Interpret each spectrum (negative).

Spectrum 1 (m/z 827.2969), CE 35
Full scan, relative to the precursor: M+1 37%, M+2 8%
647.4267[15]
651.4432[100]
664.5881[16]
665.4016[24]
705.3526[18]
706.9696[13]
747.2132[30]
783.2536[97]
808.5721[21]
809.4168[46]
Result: Ion formula probably C38H51O20-. Much of the strong signal is not assigned to this ion. tR 2471 s.

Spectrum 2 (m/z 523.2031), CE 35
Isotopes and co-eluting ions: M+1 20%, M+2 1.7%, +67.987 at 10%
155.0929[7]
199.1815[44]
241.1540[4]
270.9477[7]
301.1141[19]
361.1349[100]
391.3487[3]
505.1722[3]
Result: Ion formula probably C22H35O14-. Another ion of the same compound would help confirm this. tR 2546 s.
Assigned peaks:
- 361.1349: C12H25O12-
- 301.1141: C10H21O10-

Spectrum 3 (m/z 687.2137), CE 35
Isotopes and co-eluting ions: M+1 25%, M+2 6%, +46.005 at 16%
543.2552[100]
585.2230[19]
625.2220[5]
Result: Ion formula probably C30H39O18-. Another ion of the same compound would help confirm this. Much of the strong signal is not assigned to this ion. tR 2705 s.

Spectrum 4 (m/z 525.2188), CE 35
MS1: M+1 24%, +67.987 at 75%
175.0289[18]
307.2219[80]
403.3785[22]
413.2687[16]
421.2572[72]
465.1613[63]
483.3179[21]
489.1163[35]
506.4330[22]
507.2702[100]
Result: Ion formula probably C22H37O14-. Much of the strong signal is not assigned to this ion. tR 2440 s.

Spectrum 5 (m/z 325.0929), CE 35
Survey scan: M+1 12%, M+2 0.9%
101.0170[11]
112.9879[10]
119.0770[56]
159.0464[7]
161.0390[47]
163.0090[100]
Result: Ion formula probably C15H17O8-. Another ion of the same compound would help confirm this. Much of the strong signal is not assigned to this ion. tR 2547 s.

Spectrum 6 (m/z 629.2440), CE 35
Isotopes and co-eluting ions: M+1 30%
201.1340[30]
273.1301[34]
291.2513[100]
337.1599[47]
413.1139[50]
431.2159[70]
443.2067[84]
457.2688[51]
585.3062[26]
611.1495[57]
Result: Ion formula probably C29H41O15-. A better scan would help confirm this. tR 2476 s.

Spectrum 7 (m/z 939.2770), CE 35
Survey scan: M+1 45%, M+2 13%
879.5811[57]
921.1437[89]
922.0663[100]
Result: Ion formula probably C42H51O24-. A better scan would help confirm this. Much of the strong signal is not assigned to this ion. tR 2744 s.

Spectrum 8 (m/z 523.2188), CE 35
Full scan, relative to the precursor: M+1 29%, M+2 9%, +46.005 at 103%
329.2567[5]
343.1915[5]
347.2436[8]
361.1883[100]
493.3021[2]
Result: Ion formula probably C26H35O11-. tR 2647 s.
Assigned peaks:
- 361.1883: C17H29O8-
- 343.1915: C21H27O4-

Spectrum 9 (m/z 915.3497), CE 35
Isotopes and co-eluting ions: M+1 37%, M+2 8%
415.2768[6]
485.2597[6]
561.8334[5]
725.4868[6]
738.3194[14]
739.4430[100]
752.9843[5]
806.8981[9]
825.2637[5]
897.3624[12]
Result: Ion formula probably C42H59O22-. Much of the strong signal is not assigned to this ion. tR 2583 s.

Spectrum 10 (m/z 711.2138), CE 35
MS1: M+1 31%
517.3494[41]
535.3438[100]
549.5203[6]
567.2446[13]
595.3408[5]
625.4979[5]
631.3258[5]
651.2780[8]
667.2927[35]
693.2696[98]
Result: Ion formula probably C32H39O18-. Much of the strong signal is not assigned to this ion. tR 2660 s.

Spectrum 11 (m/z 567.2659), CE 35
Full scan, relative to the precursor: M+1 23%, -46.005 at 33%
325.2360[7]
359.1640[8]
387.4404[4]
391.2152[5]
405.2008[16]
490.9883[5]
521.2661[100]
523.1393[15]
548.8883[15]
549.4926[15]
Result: Ion formula C25H43O14-; adduct and structure open. tR 2641 s.

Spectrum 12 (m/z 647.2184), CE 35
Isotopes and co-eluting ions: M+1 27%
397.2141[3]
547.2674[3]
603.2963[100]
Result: Ion formula probably C28H39O17-. Much of the strong signal is not assigned to this ion. tR 2438 s.

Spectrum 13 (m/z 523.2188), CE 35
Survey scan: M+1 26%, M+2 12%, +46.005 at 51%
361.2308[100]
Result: Ion formula probably C26H35O11-. A better scan would help confirm this. Much of the strong signal is not assigned to this ion. tR 2520 s.

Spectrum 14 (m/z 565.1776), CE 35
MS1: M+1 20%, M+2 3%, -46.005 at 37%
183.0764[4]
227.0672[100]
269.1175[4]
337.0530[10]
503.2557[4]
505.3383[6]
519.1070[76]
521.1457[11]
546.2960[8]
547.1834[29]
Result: Ion formula probably C23H33O16-. A better scan would help confirm this. Much of the strong signal is not assigned to this ion. tR 2445 s.

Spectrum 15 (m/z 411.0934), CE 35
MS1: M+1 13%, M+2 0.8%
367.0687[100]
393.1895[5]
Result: Formula candidates: C18H19O11- (58% of fragment height). Top candidate: [M-H]- of C18H20O11. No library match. tR 2735 s.

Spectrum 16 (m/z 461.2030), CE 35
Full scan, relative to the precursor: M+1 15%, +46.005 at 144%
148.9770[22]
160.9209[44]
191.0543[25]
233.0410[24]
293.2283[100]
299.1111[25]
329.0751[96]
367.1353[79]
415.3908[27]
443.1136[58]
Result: Ion formula probably C21H33O11-. Another ion of the same compound would help confirm this. Much of the strong signal is not assigned to this ion. tR 2632 s.

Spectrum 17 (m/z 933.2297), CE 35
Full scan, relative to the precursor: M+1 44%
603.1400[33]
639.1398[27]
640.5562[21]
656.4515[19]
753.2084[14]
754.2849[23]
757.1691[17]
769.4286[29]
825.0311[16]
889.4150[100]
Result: Likely formula C42H46O24 ([M-H]-, ion C42H45O24-). Much of the strong signal is not assigned to this ion. tR 2571 s.

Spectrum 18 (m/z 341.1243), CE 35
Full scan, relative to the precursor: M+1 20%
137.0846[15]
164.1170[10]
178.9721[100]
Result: Ion formula probably C16H21O8-. A better scan would help confirm this. Much of the strong signal is not assigned to this ion. tR 2450 s.

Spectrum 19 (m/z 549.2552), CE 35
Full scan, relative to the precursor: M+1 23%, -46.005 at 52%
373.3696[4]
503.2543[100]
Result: Ion formula probably C25H41O13-. A better scan would help confirm this. tR 2697 s.

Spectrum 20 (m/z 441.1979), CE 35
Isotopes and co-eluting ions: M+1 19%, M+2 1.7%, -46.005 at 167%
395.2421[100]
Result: Ion formula probably C18H33O12-. A better scan would help confirm this. Much of the strong signal is not assigned to this ion. tR 2720 s.

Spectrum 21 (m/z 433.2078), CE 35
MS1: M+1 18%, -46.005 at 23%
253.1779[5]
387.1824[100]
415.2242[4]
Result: Ion formula C20H33O10-; adduct and structure open. A better scan would help confirm this. Much of the strong signal is not assigned to this ion. tR 2451 s.

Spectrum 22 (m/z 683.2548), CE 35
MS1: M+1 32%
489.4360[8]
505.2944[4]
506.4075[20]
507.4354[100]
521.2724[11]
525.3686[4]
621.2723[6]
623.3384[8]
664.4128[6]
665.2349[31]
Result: Ion formula probably C32H43O16-. Much of the strong signal is not assigned to this ion. tR 2521 s.

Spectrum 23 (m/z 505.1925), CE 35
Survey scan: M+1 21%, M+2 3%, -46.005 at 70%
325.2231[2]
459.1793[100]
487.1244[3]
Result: Ion formula probably C22H33O13-. A better scan would help confirm this. Much of the strong signal is not assigned to this ion. tR 2546 s.

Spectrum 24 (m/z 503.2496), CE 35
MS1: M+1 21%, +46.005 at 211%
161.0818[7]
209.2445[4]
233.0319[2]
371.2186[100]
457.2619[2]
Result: Ion formula probably C24H39O11-. Another ion of the same compound would help confirm this. Much of the strong signal is not assigned to this ion. tR 2701 s.

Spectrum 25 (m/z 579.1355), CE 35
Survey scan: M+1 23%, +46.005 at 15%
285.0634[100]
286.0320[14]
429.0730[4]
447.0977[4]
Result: Ion formula probably C26H27O15-. A better scan would help confirm this. tR 2671 s.

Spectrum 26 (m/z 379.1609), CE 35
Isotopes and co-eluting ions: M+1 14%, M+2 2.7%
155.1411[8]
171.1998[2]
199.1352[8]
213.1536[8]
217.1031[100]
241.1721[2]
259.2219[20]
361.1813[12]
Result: Ion formula probably C16H27O10-. Much of the strong signal is not assigned to this ion. tR 2435 s.

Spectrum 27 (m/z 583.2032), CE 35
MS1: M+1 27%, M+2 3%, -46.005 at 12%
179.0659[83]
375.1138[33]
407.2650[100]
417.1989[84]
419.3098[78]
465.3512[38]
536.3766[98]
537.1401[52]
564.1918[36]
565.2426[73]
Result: Ion formula probably C27H35O14-. Much of the strong signal is not assigned to this ion. tR 2439 s.

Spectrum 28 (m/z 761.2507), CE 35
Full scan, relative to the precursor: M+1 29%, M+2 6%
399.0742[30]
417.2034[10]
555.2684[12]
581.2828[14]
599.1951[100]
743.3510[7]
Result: Ion formula C33H45O20-; adduct and structure open. A better scan would help confirm this. tR 2611 s.

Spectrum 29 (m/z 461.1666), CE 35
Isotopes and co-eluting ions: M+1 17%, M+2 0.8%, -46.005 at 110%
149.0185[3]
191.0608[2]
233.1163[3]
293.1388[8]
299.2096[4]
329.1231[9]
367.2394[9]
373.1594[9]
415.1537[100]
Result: Ion formula probably C20H29O12-. Much of the strong signal is not assigned to this ion. tR 2495 s.

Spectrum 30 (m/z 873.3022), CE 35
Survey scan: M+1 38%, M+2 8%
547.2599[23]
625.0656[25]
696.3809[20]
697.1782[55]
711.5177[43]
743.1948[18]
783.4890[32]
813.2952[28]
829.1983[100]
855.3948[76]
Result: Ion formula probably C39H53O22-. A better scan would help confirm this. Much of the strong signal is not assigned to this ion. tR 2586 s.

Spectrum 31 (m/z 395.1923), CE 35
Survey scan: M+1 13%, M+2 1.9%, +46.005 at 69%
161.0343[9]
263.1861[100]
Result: Ion formula probably C17H31O10-. Another ion of the same compound would help confirm this. tR 2721 s.
Assigned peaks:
- 263.1861: C13H27O5-

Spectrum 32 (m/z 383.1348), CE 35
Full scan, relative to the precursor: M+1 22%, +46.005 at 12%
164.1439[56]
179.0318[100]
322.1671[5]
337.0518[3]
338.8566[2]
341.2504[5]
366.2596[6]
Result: Ion formula probably C18H23O9-. A better scan would help confirm this. Much of the strong signal is not assigned to this ion. tR 2782 s.

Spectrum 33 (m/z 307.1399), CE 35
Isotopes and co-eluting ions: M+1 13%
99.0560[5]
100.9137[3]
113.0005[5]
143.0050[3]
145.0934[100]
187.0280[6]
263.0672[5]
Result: Ion formula probably C13H23O8-. A better scan would help confirm this. Much of the strong signal is not assigned to this ion. tR 2513 s.

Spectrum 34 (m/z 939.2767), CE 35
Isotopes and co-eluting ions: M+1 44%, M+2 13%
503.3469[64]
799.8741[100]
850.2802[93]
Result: Ion formula probably C42H51O24-. A better scan would help confirm this. Much of the strong signal is not assigned to this ion. tR 2746 s.

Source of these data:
Listed for the study as a whole: Petroselinum crispum, blank sample
MS platform: LTQ-FT (Thermo Fisher Scientific)
Sample: treatment: greenhouse grown, 15N labeled; cultivar: Paramount; tissue: shoot; organism: Petroselinum crispum
Study: LC-MS analysis of parsley
